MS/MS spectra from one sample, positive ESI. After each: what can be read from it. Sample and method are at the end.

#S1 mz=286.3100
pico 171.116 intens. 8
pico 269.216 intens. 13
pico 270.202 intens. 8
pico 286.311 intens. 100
Tentative composition C18H40NO+. Elutes at 6.1 min.

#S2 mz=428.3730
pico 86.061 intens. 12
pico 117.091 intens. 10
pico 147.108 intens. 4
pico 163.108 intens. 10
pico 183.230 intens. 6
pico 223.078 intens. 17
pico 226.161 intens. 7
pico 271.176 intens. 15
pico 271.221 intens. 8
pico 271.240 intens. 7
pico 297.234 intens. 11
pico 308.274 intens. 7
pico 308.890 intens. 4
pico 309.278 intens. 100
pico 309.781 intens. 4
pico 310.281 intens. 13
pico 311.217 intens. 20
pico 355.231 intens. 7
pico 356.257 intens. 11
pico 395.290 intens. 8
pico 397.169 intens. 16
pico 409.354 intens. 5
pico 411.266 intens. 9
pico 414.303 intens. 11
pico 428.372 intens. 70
Ion formula C25H50NO4+; adduct and structure open. Elutes at 6.2 min.

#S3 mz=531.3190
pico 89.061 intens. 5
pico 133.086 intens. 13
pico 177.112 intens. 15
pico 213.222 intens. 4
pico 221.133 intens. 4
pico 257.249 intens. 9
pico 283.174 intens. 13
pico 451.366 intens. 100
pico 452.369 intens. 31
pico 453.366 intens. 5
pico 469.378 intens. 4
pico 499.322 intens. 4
Tentative composition C24H51O10S+. This scan alone may not settle the call. Estimated probability 0.72. Elutes at 6.1 min.
Peak formulas, by exact mass: 451.366 C24H51O7+; 257.249 C16H33O2+; 213.222 C14H29O+; 177.112 C8H17O4+; 133.086 C6H13O3+
Chance of each structure for C24H50O10S [M+H]+: CCCCCCCCCCCCOCCOCCOCCOCCOCCOCCOS(=O)(=O)O: 0.29; something else: 0.71

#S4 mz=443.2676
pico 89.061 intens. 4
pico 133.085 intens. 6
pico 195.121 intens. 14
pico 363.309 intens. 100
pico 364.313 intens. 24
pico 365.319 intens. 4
[M+H]+ of C20H42O8S; probably CCCCCCCCCCCCOCCOCCOCCOCCOS(=O)(=O)O or a near isomer. Likely class: Organic sulfuric acids and derivatives. Estimated probability 0.75. Elutes at 6.0 min.
Peak formulas, by exact mass: 363.309 C20H43O5+; 133.085 C6H13O3+
Chance of each structure for C20H42O8S [M+H]+: CCCCCCCCCCCCOCCOCCOCCOCCOS(=O)(=O)O: 0.75; something else: 0.25

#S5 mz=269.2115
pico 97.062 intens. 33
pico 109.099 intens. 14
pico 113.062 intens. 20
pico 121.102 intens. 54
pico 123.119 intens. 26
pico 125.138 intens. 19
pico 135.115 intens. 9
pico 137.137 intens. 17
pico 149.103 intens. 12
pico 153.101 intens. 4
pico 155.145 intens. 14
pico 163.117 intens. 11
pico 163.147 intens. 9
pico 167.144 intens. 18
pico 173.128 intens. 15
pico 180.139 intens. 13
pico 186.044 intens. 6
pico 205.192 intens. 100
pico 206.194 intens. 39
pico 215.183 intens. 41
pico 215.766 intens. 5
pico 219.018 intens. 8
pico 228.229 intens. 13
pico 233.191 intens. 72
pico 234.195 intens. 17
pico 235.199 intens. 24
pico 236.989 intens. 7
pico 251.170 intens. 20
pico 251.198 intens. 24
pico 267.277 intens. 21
Tentative composition C16H29O3+. Much of the strong signal is not assigned to this ion. Elutes at 6.0 min.

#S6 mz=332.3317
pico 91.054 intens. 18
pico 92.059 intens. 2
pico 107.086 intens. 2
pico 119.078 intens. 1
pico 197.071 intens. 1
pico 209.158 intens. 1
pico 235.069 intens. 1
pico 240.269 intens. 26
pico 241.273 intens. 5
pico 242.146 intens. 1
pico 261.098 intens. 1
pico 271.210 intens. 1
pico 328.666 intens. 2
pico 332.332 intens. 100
Benzyl-dimethyl-tetradecylammonium, CCCCCCCCCCCCCC[N+](C)(C)Cc1ccccc1 or a close isomer (C23H42N, [M]+). Likely class: Benzene and substituted derivatives. This scan alone may not settle the call. Estimated probability 0.91. Elutes at 6.1 min.
Peak formulas, by exact mass: 332.332 precursor; 240.269 C16H34N+; 107.086 C8H11+; 91.054 C7H7+
Chance of each structure for C23H42N [M]+: Benzyl-dimethyl-tetradecylammonium, CCCCCCCCCCCCCC[N+](C)(C)Cc1ccccc1: 0.39; something else: 0.61

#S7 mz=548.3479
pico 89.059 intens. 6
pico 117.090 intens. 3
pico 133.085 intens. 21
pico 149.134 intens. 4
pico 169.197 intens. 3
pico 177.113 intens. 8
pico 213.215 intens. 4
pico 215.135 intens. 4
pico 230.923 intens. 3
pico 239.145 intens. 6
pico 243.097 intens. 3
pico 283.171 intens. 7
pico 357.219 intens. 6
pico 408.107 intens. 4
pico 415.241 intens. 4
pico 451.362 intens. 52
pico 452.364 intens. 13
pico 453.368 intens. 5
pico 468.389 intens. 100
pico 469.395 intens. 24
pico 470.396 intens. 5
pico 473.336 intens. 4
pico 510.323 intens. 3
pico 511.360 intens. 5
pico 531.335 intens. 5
Tentative composition C24H54NO10S+. Elutes at 6.1 min.

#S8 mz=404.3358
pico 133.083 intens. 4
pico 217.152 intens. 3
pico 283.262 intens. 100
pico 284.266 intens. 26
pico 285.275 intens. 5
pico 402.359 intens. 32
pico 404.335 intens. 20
Tentative composition C22H46NO5+. This ion alone may not settle the call. Estimated probability 0.87. Elutes at 6.0 min.
Peak formulas, by exact mass: 404.335 precursor; 283.262 C18H35O2+

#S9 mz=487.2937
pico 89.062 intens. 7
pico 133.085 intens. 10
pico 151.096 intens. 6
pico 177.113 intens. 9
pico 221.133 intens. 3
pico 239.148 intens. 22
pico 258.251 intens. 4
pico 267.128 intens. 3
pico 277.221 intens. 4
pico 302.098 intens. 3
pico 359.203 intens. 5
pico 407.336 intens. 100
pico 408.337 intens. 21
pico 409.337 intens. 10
Tentative composition C22H47O9S+. This scan alone may not settle the call. Estimated probability 0.71. Elutes at 6.1 min.
Peak formulas, by exact mass: 407.336 C22H47O6+; 177.113 C8H17O4+; 151.096 C6H15O4+; 133.085 C6H13O3+
Chance of each structure for C22H46O9S [M+H]+: C12-alkyl-5-ethoxy-sulfate, CCCCCCCCCCCCOCCOCCOCCOCCOCCOS(=O)(=O)O: 0.27; something else: 0.73

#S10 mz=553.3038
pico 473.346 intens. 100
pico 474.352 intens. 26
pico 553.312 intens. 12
[M+Na]+ of C24H50O10S; a weak lead is CCCCCCCCCCCCOCCOCCOCCOCCOCCOCCOS(=O)(=O)O or something close to it. This ion alone may not settle the call. Estimated probability 0.57. Elutes at 6.1 min.
Peak formulas, by exact mass: 473.346 C24H50NaO7+

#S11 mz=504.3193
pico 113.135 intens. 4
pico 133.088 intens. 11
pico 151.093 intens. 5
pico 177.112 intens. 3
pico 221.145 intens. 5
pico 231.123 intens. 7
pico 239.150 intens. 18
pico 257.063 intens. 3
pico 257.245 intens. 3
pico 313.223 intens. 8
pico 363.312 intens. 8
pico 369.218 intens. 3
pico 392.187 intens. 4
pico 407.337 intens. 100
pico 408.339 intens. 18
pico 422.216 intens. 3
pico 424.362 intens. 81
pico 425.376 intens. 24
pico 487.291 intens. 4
[M+NH4]+ of C22H46O9S; a weak lead is C12-alkyl-5-ethoxy-sulfate, CCCCCCCCCCCCOCCOCCOCCOCCOCCOS(=O)(=O)O or something close to it. Estimated probability 0.58. Elutes at 6.1 min.
Peak formulas, by exact mass: 407.337 C22H47O6+; 363.312 C20H43O5+; 239.150 C10H23O6+; 231.123 C11H19O5+
Chance of each structure for C22H46O9S [M+NH4]+: C12-alkyl-5-ethoxy-sulfate, CCCCCCCCCCCCOCCOCCOCCOCCOCCOS(=O)(=O)O: 0.58; something else: 0.42

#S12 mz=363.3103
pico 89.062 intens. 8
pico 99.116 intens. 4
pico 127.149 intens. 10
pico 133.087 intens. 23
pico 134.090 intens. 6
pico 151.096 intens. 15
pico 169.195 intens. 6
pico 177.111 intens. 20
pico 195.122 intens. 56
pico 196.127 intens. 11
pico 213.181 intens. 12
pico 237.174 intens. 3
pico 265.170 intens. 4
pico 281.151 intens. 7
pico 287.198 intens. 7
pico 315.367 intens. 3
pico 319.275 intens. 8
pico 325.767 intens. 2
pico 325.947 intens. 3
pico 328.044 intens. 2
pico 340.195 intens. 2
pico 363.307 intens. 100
[M+H]+ of C20H42O5; probably 3,6,9,12-Tetraoxatetracosan-1-ol, CCCCCCCCCCCCOCCOCCOCCOCCO or a near isomer. Likely class: Organooxygen compounds. This scan alone may not settle the call. Estimated probability 0.71. Elutes at 6.0 min.
Peak formulas, by exact mass: 363.307 precursor; 195.122 C8H19O5+; 169.195 C12H25+; 151.096 C6H15O4+; 127.149 C9H19+; 99.116 C7H15+
Chance of each structure for C20H42O5 [M+H]+: 3,6,9,12-Tetraoxatetracosan-1-ol, CCCCCCCCCCCCOCCOCCOCCOCCO: 0.33; 2-[2-[2-[2-(4-methylundecoxy)ethoxy]ethoxy]ethoxy]ethanol, CCCCCCCC(C)CCCOCCOCCOCCOCCO: 0.03; something else: 0.64

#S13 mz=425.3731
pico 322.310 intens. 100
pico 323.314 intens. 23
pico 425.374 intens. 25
[M+H]+ of C25H48N2O3; a weak lead is CCCCCCCCC=CCCCCCCCC(=O)NCCC[N+](C)(C)CC(=O)[O-] or something close to it. Estimated probability 0.69. Elutes at 6.0 min.
Peak formulas, by exact mass: 425.374 precursor; 322.310 C21H40NO+
Chance of each structure for C25H48N2O3 [M+H]+: CCCCCCCCC=CCCCCCCCC(=O)NCCC[N+](C)(C)CC(=O)[O-]: 0.69; something else: 0.31

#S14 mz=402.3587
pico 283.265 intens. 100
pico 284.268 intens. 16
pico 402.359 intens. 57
Tentative composition C23H48NO4+. This scan alone may not settle the call. Estimated probability 0.87. Elutes at 6.0 min.
Peak formulas, by exact mass: 402.359 precursor; 283.265 C18H35O2+

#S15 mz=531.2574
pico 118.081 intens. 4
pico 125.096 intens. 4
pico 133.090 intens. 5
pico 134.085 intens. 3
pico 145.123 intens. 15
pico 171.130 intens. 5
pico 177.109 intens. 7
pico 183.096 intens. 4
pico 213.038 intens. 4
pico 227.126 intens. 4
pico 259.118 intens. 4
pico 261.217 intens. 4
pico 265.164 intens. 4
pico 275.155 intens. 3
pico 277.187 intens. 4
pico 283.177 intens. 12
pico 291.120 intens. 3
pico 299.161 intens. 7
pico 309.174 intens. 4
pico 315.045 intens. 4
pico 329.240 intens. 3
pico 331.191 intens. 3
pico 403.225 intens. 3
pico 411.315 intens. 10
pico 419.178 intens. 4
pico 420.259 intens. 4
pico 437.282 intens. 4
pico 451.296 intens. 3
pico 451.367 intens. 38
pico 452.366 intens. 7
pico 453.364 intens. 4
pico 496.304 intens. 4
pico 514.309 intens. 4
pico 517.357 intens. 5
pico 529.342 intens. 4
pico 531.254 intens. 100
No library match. Formula: undetermined. Fragments with one fitting formula: 145.123 C8H17O2+. Elutes at 6.1 min.

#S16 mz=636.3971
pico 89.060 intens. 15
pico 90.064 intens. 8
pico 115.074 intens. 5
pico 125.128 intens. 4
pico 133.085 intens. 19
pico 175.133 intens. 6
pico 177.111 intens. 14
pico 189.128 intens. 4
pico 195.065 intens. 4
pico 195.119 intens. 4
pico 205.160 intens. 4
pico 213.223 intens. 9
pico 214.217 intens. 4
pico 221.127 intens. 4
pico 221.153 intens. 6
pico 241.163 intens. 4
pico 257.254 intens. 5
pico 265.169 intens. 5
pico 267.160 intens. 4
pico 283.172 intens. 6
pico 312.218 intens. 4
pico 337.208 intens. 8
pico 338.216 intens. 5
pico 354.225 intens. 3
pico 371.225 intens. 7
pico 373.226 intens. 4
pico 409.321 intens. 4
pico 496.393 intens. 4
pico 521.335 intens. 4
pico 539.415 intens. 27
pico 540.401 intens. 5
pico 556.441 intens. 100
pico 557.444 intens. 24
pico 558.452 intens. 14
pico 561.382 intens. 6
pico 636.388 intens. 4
Tentative composition C28H62NO12S+. This scan alone may not settle the call. Elutes at 6.2 min.

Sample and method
Organism: Homo sapiens
Mass spectrometer: maXis
Preparation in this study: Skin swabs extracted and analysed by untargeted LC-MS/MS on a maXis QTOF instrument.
Clinical group: healthy
Material: skin swab
Dataset: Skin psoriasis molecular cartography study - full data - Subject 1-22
Tags: Skin, Psoriasis
